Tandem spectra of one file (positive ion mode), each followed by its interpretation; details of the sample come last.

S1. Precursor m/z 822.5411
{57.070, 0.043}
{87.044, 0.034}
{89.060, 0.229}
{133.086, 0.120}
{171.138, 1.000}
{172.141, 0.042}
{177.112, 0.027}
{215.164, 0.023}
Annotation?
Peaks explained: 171.138 C10H19O2+, 89.060 C4H9O2+. Likely CCCCCCCC(=O)OCCOCCOCCOCCOCCOCCOCCOCCOCCOCCOCCOCCOCCOCCOCCO (C38H76O17, [M+NH4]+). Class: Fatty Acyls. Eluted at 5.3 min.
Candidates for C38H76O17 [M+NH4]+, with the chance of each: CCCCCCCC(=O)OCCOCCOCCOCCOCCOCCOCCOCCOCCOCCOCCOCCOCCOCCOCCO, p=73%; CCCCC(CC)C(=O)OCCOCCOCCOCCOCCOCCOCCOCCOCCOCCOCCOCCOCCOCCOCCO, p=4%; not listed, p=23%

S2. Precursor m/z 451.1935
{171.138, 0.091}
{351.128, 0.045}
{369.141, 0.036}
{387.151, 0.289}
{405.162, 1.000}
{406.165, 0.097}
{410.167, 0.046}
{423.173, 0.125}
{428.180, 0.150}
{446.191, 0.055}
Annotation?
Ion formula probably C21H32NaO9+. This ion alone may not settle the call. Some main peaks are unassigned, so the spectrum may be mixed. Eluted at 5.3 min.

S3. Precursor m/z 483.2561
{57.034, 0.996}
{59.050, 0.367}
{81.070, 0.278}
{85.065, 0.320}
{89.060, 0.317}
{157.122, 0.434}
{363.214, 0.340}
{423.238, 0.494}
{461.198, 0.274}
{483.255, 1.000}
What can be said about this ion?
Tentative formulas, best first: C23H40NaO9+, score 0.20; C25H39O9+, score 0.09. Low-mass fragments fit 157.122 C9H17O2+, 59.050 C3H7O+, 57.034 C3H5O+. Eluted at 5.4 min.

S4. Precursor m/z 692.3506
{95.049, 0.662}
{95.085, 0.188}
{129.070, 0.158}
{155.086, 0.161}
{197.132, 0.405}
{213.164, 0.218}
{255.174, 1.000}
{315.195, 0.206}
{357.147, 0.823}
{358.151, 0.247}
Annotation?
Tentative formulas, best first: C32H54NO15+, score 0.14. Low-mass fragments fit 155.086 C12H11+, 95.085 C7H11+, 95.049 C6H7O+. Eluted at 5.5 min.

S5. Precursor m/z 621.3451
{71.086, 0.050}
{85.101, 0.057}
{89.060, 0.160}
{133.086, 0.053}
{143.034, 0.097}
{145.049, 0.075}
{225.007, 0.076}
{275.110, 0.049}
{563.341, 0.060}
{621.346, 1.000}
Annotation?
Peaks explained: 145.049 C6H9O4+, 143.034 C6H7O4+, 89.060 C4H9O2+. Ion formula probably C28H54NaO13+. Eluted at 5.3 min.
Candidates for C28H54O13 [M+Na]+, with the chance of each: CCCCCCCC(=O)OCCOCCOCCOCCOCCOCCOCCOCCOCCOCC(=O)O, p=38%; CCCCC(CC)C(=O)OCCOCCOCCOCCOCCOCCOCCOCCOCCOCC(=O)O, p=9%; not listed, p=53%

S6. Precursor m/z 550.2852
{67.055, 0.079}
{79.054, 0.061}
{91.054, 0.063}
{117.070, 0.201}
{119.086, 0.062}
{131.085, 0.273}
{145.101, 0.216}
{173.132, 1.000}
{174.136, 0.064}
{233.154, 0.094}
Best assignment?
Fragments: 173.132 C13H17+, 131.085 C10H11+. Likely formula C25H40O12 ([M+NH4]+, ion C25H44NO12+). Eluted at 5.3 min.

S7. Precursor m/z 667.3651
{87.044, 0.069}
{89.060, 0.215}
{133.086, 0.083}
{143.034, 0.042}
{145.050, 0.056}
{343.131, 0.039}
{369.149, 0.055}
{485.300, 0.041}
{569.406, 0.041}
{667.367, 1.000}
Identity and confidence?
Low-mass fragments fit 89.060 C4H9O2+, 87.044 C4H7O2+. Eluted at 5.2 min.

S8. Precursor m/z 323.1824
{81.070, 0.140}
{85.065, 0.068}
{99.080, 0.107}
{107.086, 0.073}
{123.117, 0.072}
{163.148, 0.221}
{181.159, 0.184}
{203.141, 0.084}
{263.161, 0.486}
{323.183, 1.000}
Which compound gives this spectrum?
Assigned ions: 263.161 C14H24NaO3+, 181.159 C12H21O+, 163.148 C12H19+, 81.070 C6H9+. Likely formula C16H28O5 ([M+Na]+, ion C16H28NaO5+). Eluted at 5.4 min.

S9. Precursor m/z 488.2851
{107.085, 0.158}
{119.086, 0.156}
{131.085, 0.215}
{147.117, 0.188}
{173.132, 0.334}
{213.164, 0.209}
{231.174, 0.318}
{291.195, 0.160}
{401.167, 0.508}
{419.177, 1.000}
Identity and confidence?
Peaks explained: 231.174 C16H23O+, 213.164 C16H21+, 173.132 C13H17+, 131.085 C10H11+. Likely formula C24H38O9 ([M+NH4]+, ion C24H42NO9+). Eluted at 5.5 min.

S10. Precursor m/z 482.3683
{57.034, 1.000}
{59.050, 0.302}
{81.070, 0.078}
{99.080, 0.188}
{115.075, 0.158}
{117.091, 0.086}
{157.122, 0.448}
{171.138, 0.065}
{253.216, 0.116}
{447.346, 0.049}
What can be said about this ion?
Peaks explained: 157.122 C9H17O2+, 57.034 C3H5O+. Likely formula C24H48O8 ([M+NH4]+, ion C24H52NO8+). Eluted at 5.5 min.
Candidates for C24H48O8 [M+NH4]+, with the chance of each: C=CCOCC(C)OCC(C)OCC(C)OCC(C)OCC(C)OCC(C)OCC(C)O (in silico), p=10%; 1,5,9,13,17,21,25,29-octaoxacyclodotriacontane, C1COCCCOCCCOCCCOCCCOCCCOCCCOCCCOC1, p=8%; not listed, p=82%

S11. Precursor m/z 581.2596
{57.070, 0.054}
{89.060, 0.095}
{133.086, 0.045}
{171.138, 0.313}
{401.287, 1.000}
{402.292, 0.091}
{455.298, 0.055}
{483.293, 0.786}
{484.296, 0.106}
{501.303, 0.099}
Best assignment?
Peaks explained: 501.303 C24H46NaO9+, 483.293 C24H44NaO8+, 401.287 C20H42NaO6+, 171.138 C10H19O2+. Ion formula probably C24H46NaO12S+. Eluted at 5.2 min.

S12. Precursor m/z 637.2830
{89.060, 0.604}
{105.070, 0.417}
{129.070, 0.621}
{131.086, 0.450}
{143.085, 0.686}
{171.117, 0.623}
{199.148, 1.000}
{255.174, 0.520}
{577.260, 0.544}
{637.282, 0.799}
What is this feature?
Assigned ions: 199.148 C15H19+, 171.117 C13H15+, 143.085 C11H11+. Ion formula probably C30H46NaO13+. Eluted at 5.5 min.

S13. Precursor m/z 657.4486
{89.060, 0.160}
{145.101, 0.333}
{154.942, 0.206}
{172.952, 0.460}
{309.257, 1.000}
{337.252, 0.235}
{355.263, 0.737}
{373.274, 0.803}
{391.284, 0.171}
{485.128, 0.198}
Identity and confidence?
Low-mass fragments fit 145.101 C11H13+, 89.060 C4H9O2+. Eluted at 5.4 min.

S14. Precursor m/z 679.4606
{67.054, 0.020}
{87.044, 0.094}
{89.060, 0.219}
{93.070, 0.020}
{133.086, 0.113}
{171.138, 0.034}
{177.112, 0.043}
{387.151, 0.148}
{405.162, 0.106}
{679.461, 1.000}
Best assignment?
Likely PPG (11), CC(O)COC(C)COC(C)COC(C)COC(C)COC(C)COC(C)COC(C)COC(C)COC(C)COC(C)CO (C33H68O12, [M+Na]+). This ion alone may not settle the call. Eluted at 5.5 min.

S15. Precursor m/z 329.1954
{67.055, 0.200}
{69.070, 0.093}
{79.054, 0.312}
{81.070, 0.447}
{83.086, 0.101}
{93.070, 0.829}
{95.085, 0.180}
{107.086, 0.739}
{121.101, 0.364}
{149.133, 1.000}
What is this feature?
Peaks explained: 149.133 C11H17+, 121.101 C9H13+, 107.086 C8H11+, 93.070 C7H9+, 81.070 C6H9+, 79.054 C6H7+. Likely formula C17H28O6 ([M+H]+, ion C17H29O6+). Class: Carboxylic acids and derivatives. Eluted at 5.4 min.

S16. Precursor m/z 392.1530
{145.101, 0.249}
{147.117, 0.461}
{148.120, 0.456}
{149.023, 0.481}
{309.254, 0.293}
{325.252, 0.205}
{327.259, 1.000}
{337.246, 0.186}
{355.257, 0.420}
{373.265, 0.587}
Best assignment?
Low-mass fragments fit 147.117 C11H15+, 145.101 C11H13+. Eluted at 5.4 min.

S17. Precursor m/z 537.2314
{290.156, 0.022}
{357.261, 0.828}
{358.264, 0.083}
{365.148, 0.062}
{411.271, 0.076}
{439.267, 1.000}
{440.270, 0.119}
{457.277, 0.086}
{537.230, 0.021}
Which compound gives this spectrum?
Fragment formulas: 457.277 C22H42NaO8+, 439.267 C22H40NaO7+, 357.261 C18H38NaO5+. Likely formula C22H42O11S ([M+Na]+, ion C22H42NaO11S+). Class: Fatty Acyls. Eluted at 5.2 min.
Candidates for C22H42O11S [M+Na]+, with the chance of each: CCCCCCCCCCOCCOCCOCCOCCOC(=O)CC(C(=O)O)S(=O)(=O)O (in silico), p=10%; CCCCCCCCCCOCCOCCOCCOCCOC(=O)C(CC(=O)O)S(=O)(=O)O (in silico), p=6%; O=C(CC(C(=O)O)S(=O)(=O)O)OCCCCCCCCCCCCOCCOCCOCCO, p=4%; not listed, p=80%

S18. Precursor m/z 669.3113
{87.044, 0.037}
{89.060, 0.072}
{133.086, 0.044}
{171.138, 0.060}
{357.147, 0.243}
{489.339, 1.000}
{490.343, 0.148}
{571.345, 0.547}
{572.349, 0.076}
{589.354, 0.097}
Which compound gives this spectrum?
Assigned ions: 589.354 C28H54NaO11+, 571.345 C28H52NaO10+, 489.339 C24H50NaO8+, 89.060 C4H9O2+. Ion formula probably C28H54NaO14S+. Eluted at 5.3 min.

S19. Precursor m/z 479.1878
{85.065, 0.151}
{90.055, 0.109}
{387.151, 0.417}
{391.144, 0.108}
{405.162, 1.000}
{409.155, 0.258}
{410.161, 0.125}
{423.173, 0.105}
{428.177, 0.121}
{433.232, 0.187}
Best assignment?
Low-mass fragments fit 90.055 C3H8NO2+, 85.065 C5H9O+. Eluted at 5.4 min.

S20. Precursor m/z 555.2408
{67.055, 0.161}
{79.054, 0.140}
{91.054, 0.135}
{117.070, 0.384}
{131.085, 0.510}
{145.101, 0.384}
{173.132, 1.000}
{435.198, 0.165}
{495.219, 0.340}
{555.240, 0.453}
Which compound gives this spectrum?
Likely formula C25H40O12 ([M+Na]+, ion C25H40NaO12+). This ion alone may not settle the call. Eluted at 5.3 min.

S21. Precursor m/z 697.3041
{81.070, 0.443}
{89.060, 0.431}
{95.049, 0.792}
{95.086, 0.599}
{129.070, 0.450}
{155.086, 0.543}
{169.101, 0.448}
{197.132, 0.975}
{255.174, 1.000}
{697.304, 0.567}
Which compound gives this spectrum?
Tentative formulas, best first: C34H49O15+, score 0.46; C27H54O18P+, score 0.27; C29H49N2O17+, score 0.13. Low-mass fragments fit 155.086 C12H11+, 95.086 C7H11+, 95.049 C6H7O+. Eluted at 5.5 min.

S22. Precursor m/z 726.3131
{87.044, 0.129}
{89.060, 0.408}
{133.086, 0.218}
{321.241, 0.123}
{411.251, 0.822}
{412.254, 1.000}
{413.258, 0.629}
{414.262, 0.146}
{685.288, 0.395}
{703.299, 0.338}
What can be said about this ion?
Tentative formulas, best first: C38H48NO13+, score 0.11. Low-mass fragments fit 89.060 C4H9O2+, 87.044 C4H7O2+. Eluted at 5.4 min.

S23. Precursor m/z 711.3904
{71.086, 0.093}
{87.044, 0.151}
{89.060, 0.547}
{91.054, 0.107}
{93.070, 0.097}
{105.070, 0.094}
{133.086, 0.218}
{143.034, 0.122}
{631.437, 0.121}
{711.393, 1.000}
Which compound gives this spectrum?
Tentative formulas, best first: C32H59N2O15+, score 0.24. Low-mass fragments fit 91.054 C7H7+, 89.060 C4H9O2+, 87.044 C4H7O2+. Eluted at 5.2 min.

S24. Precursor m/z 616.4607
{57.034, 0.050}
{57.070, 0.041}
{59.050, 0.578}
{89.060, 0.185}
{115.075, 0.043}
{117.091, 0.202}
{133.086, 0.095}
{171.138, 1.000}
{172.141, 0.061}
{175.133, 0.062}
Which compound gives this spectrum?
Ion formula probably C30H66NO11+. This ion alone may not settle the call. Eluted at 5.2 min.

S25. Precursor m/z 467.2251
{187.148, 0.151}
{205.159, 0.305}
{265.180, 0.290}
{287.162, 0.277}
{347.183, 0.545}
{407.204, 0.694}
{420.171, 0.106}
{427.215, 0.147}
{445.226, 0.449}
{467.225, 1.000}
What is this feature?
Peaks explained: 407.204 C20H32NaO7+, 347.183 C18H28NaO5+, 287.162 C16H24NaO3+, 265.180 C16H25O3+, 205.159 C14H21O+, 187.148 C14H19+. Likely formula C22H36O9 ([M+Na]+, ion C22H36NaO9+). Eluted at 5.4 min.

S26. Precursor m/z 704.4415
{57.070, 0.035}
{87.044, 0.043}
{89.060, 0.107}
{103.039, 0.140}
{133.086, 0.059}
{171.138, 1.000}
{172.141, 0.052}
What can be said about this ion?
Main product ions: 171.138 C10H19O2+, 103.039 C4H7O3+, 89.060 C4H9O2+, 87.044 C4H7O2+. Tentatively CCCCCCCC(=O)OCCOCCOCCOCCOCCOCCOCCOCCOCCOCCOCCOCC(=O)O (C32H62O15, [M+NH4]+). Class: Carboxylic acids and derivatives. Eluted at 5.3 min.
Candidates for C32H62O15 [M+NH4]+, with the chance of each: CCCCCCCC(=O)OCCOCCOCCOCCOCCOCCOCCOCCOCCOCCOCCOCC(=O)O, p=54%; CCCCCCCC(=O)OCCOC(=O)COCCOCCOCCOCCOCCOCCOCCOCCOCCOCCO (in silico), p=3%; not listed, p=43%

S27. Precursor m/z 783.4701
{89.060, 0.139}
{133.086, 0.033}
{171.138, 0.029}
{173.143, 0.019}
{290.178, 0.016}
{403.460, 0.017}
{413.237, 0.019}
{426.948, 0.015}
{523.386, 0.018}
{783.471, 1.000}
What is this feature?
Tentatively CCCCCCCC(=O)OCCOCCOCCOCCOCCOCCOCCOCCOCCOCCOCCOCCOCCOCCO (C36H72O16, [M+Na]+). Class: Fatty Acyls. This ion alone may not settle the call. Eluted at 5.3 min.

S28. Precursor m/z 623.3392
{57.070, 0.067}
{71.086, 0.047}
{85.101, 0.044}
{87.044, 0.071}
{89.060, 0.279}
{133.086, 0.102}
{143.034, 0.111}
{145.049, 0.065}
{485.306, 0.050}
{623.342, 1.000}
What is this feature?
Low-mass fragments fit 89.060 C4H9O2+, 87.044 C4H7O2+, 57.070 C4H9+. Eluted at 5.2 min.

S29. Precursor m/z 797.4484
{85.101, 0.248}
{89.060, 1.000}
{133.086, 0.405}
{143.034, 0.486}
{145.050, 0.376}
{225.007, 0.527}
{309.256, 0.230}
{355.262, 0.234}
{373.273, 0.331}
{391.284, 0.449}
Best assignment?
Likely formula C36H70O17 ([M+Na]+, ion C36H70NaO17+). Class: Carboxylic acids and derivatives. This ion alone may not settle the call. Eluted at 5.3 min.

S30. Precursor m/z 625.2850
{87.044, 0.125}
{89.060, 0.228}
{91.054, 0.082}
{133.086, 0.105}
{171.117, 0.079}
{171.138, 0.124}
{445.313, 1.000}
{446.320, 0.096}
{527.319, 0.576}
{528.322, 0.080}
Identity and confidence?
Likely formula C26H50O13S ([M+Na]+, ion C26H50NaO13S+). This ion alone may not settle the call. Eluted at 5.3 min.

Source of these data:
Organism or sample type: Homo sapiens
Mass spectrometer: Q Exactive
Study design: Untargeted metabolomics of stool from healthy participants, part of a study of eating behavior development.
Clinical group: healthy
Material: stool
Extract: ethanol-water (9:1)
Method: C18 RP-UHPLC, Q Exactive, positive mode
Dataset: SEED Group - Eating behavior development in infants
